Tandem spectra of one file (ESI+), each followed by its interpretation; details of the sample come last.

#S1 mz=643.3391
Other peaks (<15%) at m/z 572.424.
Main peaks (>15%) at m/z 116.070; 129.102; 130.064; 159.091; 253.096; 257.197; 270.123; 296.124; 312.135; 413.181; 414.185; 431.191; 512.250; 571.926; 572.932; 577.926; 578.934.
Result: Small ions: 116.070 C5H10NO2+. Observed at 448 s.

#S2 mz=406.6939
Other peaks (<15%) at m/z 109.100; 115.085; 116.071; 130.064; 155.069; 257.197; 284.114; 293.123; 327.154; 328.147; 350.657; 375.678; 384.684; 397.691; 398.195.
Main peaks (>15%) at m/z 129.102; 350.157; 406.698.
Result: Small ions: 116.071 C5H10NO2+, 115.085 C5H11N2O+. Observed at 449 s.

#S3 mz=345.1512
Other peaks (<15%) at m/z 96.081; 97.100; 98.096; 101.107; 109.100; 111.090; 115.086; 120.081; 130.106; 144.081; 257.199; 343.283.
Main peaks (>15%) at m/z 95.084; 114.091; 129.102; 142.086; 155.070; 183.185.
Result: Small ions: 115.086 C5H11N2O+, 101.107 C5H13N2+, 98.096 C6H12N+, 97.100 C7H13+, 96.081 C6H10N+. Observed at 455 s.

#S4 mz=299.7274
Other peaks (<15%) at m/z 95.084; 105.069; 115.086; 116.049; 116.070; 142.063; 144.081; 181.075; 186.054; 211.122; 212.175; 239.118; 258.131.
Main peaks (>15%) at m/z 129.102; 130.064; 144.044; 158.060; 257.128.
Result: Not annotated. Observed at 455 s.

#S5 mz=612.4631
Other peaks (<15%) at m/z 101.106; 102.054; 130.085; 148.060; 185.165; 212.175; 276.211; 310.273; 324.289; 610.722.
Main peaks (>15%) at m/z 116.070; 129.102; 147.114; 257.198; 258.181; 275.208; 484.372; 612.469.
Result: Small ions: 116.070 C5H10NO2+, 102.054 C4H8NO2+, 101.106 C5H13N2+. Observed at 459 s.

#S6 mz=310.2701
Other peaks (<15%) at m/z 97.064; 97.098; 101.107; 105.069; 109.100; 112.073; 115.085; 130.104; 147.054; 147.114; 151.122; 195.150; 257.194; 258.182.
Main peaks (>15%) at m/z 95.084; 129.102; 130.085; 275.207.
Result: Small ions: 101.107 C5H13N2+. Observed at 461 s.

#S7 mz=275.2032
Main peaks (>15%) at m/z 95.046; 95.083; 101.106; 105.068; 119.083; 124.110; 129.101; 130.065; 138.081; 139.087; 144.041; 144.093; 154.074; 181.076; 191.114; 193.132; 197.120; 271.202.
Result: Small ions: 101.106 C5H13N2+. Observed at 461 s.

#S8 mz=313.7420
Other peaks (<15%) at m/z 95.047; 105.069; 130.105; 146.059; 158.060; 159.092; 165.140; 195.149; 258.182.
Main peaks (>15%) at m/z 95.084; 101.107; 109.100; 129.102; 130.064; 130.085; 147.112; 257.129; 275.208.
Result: Small ions: 101.107 C5H13N2+. Observed at 466 s.

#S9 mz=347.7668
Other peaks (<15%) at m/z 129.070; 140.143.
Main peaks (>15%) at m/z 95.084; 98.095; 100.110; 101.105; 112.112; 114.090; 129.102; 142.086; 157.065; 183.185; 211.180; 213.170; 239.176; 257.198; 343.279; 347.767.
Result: Small ions: 140.143 C9H18N+, 112.112 C7H14N+, 101.105 C5H13N2+, 100.110 C6H14N+, 98.095 C6H12N+. Observed at 466 s.

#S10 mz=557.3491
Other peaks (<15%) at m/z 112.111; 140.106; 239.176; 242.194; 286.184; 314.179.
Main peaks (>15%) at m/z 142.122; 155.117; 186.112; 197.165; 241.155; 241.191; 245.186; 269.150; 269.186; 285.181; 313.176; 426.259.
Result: Ion C27H49N4O8+, likely [M+H]+ of C27H48N4O8; structure open. Confidence 0.79. Observed at 467 s.
Peaks:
313.176 C15H25N2O5+
197.165 C11H21N2O+
186.112 C9H16NO3+
155.117 C8H15N2O+
142.122 C8H16NO+
140.106 C8H14NO+
112.111 C7H14N+

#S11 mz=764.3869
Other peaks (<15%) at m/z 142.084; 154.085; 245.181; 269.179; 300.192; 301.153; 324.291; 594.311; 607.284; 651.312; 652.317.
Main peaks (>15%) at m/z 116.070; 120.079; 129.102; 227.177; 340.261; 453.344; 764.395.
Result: Tentative composition C37H55N7NaO9+. This scan alone may not settle the call. Confidence 0.73. Observed at 470 s.
Peaks:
764.395 precursor
324.291 C20H38NO2+
154.085 C8H12NO2+
116.070 C5H10NO2+

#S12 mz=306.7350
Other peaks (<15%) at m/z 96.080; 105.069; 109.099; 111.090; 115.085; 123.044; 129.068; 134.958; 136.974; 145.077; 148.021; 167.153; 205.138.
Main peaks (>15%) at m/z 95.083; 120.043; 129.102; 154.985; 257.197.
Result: Not annotated. Observed at 470 s.

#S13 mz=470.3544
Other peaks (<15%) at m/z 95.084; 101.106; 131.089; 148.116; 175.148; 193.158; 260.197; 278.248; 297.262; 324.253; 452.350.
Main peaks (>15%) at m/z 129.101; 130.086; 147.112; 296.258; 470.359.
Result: Tentative composition C25H48N3O5+. Confidence 0.54. Observed at 472 s.
Peaks:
470.359 precursor
324.253 C19H34NO3+
296.258 C18H34NO2+
278.248 C18H32NO+
260.197 C12H26N3O3+
147.112 C6H15N2O2+
130.086 C6H12NO2+

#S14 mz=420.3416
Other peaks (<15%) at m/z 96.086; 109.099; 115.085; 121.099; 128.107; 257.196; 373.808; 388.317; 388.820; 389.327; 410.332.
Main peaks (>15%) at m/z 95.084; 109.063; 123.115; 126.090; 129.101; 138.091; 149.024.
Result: Ranked ion formulas (unconfirmed): C21H46N3O5+, score 0.11. Small ions: 115.085 C5H11N2O+. Observed at 474 s.

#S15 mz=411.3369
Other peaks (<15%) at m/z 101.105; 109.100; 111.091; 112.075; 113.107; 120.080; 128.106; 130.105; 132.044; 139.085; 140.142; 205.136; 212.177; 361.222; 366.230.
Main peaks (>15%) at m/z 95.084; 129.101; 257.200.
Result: Small ions: 140.142 C9H18N+, 113.107 C6H13N2+, 101.105 C5H13N2+. Observed at 475 s.

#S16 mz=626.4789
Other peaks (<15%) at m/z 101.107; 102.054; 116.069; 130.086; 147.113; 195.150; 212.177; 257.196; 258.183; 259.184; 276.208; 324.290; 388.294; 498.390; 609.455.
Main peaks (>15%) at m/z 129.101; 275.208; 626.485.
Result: Ion C33H64N5O6+, likely [M+H]+ of C33H63N5O6; structure open. Confidence 0.79. Observed at 478 s.
Peaks:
626.485 precursor
609.455 C33H61N4O6+
324.290 C20H38NO2+
276.208 C16H26N3O+
258.183 C17H24NO+
257.196 C12H25N4O2+
147.113 C6H15N2O2+
130.086 C6H12NO2+
116.069 C5H10NO2+
102.054 C4H8NO2+
101.107 C5H13N2+

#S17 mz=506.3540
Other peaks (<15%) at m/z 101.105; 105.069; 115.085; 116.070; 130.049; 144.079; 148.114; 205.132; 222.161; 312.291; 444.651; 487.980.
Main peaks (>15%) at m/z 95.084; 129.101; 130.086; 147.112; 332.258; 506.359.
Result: Ion C28H48N3O5+, likely [M+H]+ of C28H47N3O5; structure open. This scan alone may not settle the call. Confidence 0.74. Observed at 478 s.
Peaks:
506.359 precursor
332.258 C21H34NO2+
312.291 C19H38NO2+
205.132 C12H17N2O+
147.112 C6H15N2O2+
144.079 C10H10N+
130.086 C6H12NO2+
130.049 C5H8NO3+
116.070 C5H10NO2+
115.085 C5H11N2O+
105.069 C8H9+
101.105 C5H13N2+
95.084 C7H11+

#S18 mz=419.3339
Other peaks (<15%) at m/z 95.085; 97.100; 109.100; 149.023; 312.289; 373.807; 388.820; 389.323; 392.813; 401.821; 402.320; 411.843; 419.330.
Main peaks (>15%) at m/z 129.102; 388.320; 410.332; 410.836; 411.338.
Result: Small ions: 97.100 C7H13+. Observed at 479 s.

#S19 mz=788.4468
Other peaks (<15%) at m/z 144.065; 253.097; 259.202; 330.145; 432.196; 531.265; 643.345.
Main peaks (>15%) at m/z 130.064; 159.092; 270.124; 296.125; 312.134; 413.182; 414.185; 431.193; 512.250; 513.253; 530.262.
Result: Ion C39H62N7O10+, likely [M+H]+ of C39H61N7O10; structure open. Confidence 0.77. Observed at 483 s.
Peaks:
159.092 C10H11N2+
144.065 C6H10NO3+
130.064 C9H8N+

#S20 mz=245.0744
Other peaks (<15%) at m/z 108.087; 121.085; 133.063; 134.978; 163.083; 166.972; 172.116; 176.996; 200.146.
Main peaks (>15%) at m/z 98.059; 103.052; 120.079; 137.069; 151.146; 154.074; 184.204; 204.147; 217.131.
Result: Ranked ion formulas (unconfirmed): C9H13N2O6+, score 0.15. Observed at 485 s.

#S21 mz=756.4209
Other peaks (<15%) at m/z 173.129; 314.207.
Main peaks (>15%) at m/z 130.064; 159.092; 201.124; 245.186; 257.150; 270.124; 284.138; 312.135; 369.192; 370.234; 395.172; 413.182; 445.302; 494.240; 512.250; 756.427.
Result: [M+H]+ of C38H57N7O9; a weak lead is CCC(C)C1NC(=O)C(C(C)C)NC(=O)C(C(C)O)NC(=O)C(Cc2c[nH]c3ccccc23)NC(=O)C(NC(C)=O)C(C)OC(=O)C(CC(C)C)NC1=O or something close to it. Confidence 0.52. Observed at 487 s.
Peaks:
756.427 precursor
512.250 C26H34N5O6+
284.138 C16H18N3O2+
201.124 C9H17N2O3+
173.129 C8H17N2O2+
159.092 C10H11N2+
130.064 C9H8N+
Possible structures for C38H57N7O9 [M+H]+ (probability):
CCC(C)C1NC(=O)C(C(C)C)NC(=O)C(C(C)O)NC(=O)C(Cc2c[nH]c3ccccc23)NC(=O)C(NC(C)=O)C(C)OC(=O)C(CC(C)C)NC1=O (38%)
none of these (62%)

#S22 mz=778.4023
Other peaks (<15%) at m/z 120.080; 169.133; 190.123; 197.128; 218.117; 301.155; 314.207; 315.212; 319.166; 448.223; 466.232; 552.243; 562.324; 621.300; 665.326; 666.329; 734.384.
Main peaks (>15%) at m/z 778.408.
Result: [M+Na]+ of C38H57N7O9; a weak lead is CCC(C)C1NC(=O)C(C(C)C)NC(=O)C(C(C)O)NC(=O)C(Cc2c[nH]c3ccccc23)NC(=O)C(NC(C)=O)C(C)OC(=O)C(CC(C)C)NC1=O or something close to it. Another ion of the same compound would help confirm this. Confidence 0.51. Observed at 491 s.
Peaks:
778.408 precursor
218.117 C13H16NO2+
190.123 C12H16NO+
169.133 C9H17N2O+
120.080 C8H10N+

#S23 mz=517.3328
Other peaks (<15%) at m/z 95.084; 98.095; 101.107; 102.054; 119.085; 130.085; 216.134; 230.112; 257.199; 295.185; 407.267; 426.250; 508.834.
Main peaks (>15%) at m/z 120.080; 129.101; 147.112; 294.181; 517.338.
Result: Small ions: 102.054 C4H8NO2+, 101.107 C5H13N2+, 98.095 C6H12N+. Observed at 493 s.

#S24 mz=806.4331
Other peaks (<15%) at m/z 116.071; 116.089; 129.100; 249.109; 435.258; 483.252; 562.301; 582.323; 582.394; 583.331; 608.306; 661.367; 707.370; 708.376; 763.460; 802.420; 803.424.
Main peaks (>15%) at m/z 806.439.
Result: [M+Na]+ of C40H61N7O9; a weak lead is Xentrivalpeptide B, CC(=O)NC(C(=O)NC1C(=O)NC(Cc2ccccc2)C(=O)N2CCCC2C(=O)NC(C(C)C)C(=O)NC(C(C)C)C(=O)NC(C(C)C)C(=O)OC1C)C(C)C or something close to it. Another ion of the same compound would help confirm this. Confidence 0.61. Observed at 496 s.
Peaks:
806.439 precursor
116.071 C5H10NO2+

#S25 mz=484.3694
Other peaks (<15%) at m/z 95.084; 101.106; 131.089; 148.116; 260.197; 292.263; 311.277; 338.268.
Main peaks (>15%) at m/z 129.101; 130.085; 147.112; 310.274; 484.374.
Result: Ion C26H50N3O5+, likely [M+H]+ of C26H49N3O5; structure open. Confidence 0.85. Observed at 506 s.
Peaks:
484.374 precursor
338.268 C20H36NO3+
310.274 C19H36NO2+
147.112 C6H15N2O2+
130.085 C6H12NO2+

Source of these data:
Organism or sample type: Photorhabdus or Xenorhabdus
Instrument: impact
Preparation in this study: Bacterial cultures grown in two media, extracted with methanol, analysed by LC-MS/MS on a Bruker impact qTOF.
Extract: methanol
Method: Bruker impact qTOF LC-MS/MS
Material: bacterial culture extract
Study: PhotoXeno Thai screen
Tags: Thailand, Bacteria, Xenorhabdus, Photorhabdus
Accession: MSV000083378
